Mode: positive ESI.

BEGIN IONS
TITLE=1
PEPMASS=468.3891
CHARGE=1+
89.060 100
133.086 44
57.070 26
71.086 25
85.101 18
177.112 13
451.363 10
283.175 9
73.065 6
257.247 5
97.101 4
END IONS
[M+NH4]+ of C24H50O7; a weak lead is Hexaethylene glycol monododecyl ether, CCCCCCCCCCCCOCCOCCOCCOCCOCCOCCO or something close to it. Likely class: Organooxygen compounds. It comes off at 7.0 min.
Peak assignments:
- 451.363 = C24H51O7+ loss of NH3
- 283.175 = C12H27O7+
- 257.247 = C16H33O2+
- 85.101 = C6H13+
- 73.065 = C4H9O+
- 71.086 = C5H11+
- 57.070 = C4H9+
Chance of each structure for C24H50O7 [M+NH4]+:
- 0.57 Hexaethylene glycol monododecyl ether, CCCCCCCCCCCCOCCOCCOCCOCCOCCOCCO
- 0.43 something else

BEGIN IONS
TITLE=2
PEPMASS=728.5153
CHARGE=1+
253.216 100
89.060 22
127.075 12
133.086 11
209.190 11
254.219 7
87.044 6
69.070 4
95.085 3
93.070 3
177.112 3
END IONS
Ion formula probably C36H74NO13+. Another ion of the same compound would help confirm this. It comes off at 7.0 min.
Peak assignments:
- 253.216 = C16H29O2+
- 209.190 = C14H25O+
- 127.075 = C7H11O2+
- 89.060 = C4H9O2+
- 87.044 = C4H7O2+
- 69.070 = C5H9+

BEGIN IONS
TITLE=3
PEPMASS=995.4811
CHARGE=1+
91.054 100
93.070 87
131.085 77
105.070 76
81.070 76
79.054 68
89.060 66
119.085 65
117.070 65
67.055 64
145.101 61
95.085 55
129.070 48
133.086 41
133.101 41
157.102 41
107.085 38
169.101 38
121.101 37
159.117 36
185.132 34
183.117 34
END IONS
By mass alone: 169.101 C13H13+, 159.117 C12H15+, 157.102 C12H13+, 145.101 C11H13+, 131.085 C10H11+, 129.070 C10H9+, 121.101 C9H13+, 119.085 C9H11+, 117.070 C9H9+, 107.085 C8H11+, 105.070 C8H9+, 95.085 C7H11+, 93.070 C7H9+, 91.054 C7H7+, 89.060 C4H9O2+, 81.070 C6H9+, 79.054 C6H7+, 67.055 C5H7+. It comes off at 7.0 min.

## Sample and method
Organism: Homo sapiens
Acquired on: Q Exactive
Study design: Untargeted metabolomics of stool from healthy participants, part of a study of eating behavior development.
Method: C18 RP-UHPLC, Q Exactive, positive mode
Material: stool
Extract: ethanol-water (9:1)
Clinical group: healthy
Study: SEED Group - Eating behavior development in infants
